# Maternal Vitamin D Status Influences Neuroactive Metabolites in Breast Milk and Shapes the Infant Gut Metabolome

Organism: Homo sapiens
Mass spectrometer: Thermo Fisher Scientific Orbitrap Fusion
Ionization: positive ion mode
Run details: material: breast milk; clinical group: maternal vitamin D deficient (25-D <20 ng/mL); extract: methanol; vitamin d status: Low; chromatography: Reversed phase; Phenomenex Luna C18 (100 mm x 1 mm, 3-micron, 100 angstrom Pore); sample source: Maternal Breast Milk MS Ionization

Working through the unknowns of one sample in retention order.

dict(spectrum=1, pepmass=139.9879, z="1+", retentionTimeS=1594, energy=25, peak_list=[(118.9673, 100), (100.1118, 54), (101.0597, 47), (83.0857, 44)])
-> Reads as inorganic or metal-containing ion. This scan alone may not settle the call. Confidence 0.78.

dict(spectrum=2, pepmass=129.0546, retentionTimeS=1603, energy=25, peak_list=[(88.0757, 100), (55.0543, 42, "C4H7+ (C2H2O3 lost)"), (83.0491, 32, "C5H7O+ (CH2O2 lost)"), (101.0598, 26, "C5H9O2+ (CO lost)"), (59.0492, 20, "C3H7O+ (C3H2O2 lost)")])
-> The ion is C6H9O3+. Confidence 1.00.
Chance of each structure: adipic acid, O=C(O)CCCCC(=O)O as [M+H-H2O]+ (0.09); Oxepane-2,7-dione, O=C1CCCCC(=O)O1 as [M+H]+ (0.04); 2-Methylglutaric acid, CC(CCC(=O)O)C(=O)O as [M+H-H2O]+ (0.04); Sotolon, CC1=C(O)C(=O)OC1C as [M+H]+ (0.04); 3,3-dimethyloxolane-2,5-dione, CC1(C)CC(=O)OC1=O as [M+H]+ (0.04); something else (0.75)

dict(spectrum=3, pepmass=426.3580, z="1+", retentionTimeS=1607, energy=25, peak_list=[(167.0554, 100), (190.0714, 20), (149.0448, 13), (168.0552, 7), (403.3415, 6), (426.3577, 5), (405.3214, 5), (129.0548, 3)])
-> Reads as siloxane background ion. Confidence 0.95.

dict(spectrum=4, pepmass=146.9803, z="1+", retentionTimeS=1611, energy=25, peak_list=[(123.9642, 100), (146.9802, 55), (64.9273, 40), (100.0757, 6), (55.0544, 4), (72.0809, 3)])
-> Reads as inorganic or metal-containing ion. This scan alone may not settle the call. Confidence 0.78.

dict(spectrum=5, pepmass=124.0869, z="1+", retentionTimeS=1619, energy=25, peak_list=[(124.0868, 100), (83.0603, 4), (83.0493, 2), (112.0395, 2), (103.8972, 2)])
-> The ion is C6H10N3+.

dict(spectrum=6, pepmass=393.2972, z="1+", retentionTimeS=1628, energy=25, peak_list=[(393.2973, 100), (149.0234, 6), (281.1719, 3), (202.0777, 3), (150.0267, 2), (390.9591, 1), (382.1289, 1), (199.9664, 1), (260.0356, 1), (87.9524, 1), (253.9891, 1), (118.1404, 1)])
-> Best ion formula, uncertain: C22H42NaO4+.

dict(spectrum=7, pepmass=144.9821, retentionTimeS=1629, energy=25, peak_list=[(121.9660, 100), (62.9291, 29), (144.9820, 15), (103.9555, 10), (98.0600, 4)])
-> Reads as inorganic or metal-containing ion. Confidence 0.80.

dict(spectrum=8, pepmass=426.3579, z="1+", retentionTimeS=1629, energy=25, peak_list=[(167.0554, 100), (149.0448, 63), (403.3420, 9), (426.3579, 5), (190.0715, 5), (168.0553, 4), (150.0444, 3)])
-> Reads as siloxane background ion. Confidence 0.95.

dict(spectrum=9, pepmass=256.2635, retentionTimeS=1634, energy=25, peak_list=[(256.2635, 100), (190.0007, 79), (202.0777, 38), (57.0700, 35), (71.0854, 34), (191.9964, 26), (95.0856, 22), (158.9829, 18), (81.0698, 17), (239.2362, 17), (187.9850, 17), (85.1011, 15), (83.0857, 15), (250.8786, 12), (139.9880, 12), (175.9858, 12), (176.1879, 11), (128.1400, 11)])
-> The ion is C16H34NO+. This scan alone may not settle the call.

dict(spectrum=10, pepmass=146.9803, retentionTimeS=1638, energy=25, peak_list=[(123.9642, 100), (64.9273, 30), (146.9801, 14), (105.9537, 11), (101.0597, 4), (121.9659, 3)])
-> Reads as magnesium adduct ion (MgC2H4N2O2Cl+). Confidence 0.69.

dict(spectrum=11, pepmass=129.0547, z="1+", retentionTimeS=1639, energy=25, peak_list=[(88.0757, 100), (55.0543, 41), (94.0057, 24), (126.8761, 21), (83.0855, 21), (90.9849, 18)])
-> Best ion formula, uncertain: C6H9O3+. Much of the strong signal is not assigned to this ion.

dict(spectrum=12, pepmass=338.3417, z="1+", retentionTimeS=1651, energy=25, peak_list=[(338.3422, 100, "C22H44NO+ (precursor)"), (202.0777, 46), (321.3159, 38, "C22H41O+ (NH3 lost)"), (97.1012, 30, "C7H13+"), (83.0855, 28, "C6H11+"), (69.0700, 26, "C5H9+"), (71.0857, 22, "C5H11+"), (303.3044, 22, "C22H39+ (H2O + NH3 lost)"), (121.1009, 20, "C9H13+"), (111.1168, 19, "C8H15+"), (336.6981, 19), (272.2953, 18, "C17H38NO+ (C5H6 lost)"), (97.0649, 16, "C6H9O+"), (85.1011, 15, "C6H13+"), (335.0794, 15), (62.0938, 14), (93.0700, 14, "C7H9+"), (238.7498, 13)])
-> The ion is C22H44NO+. Confidence 0.99.

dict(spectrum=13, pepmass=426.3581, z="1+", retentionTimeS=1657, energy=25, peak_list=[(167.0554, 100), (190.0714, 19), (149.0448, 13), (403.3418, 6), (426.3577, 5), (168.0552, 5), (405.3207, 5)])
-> Reads as siloxane background ion. Confidence 0.95.

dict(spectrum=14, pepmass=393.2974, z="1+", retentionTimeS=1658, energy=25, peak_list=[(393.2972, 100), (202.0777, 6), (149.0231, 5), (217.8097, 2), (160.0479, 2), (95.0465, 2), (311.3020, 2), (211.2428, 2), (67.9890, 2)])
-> Best ion formula, uncertain: C22H42NaO4+. This scan alone may not settle the call.

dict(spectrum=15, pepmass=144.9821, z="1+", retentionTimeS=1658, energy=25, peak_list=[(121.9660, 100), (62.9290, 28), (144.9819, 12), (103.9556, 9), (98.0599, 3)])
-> Reads as inorganic or metal-containing ion. Confidence 0.80.
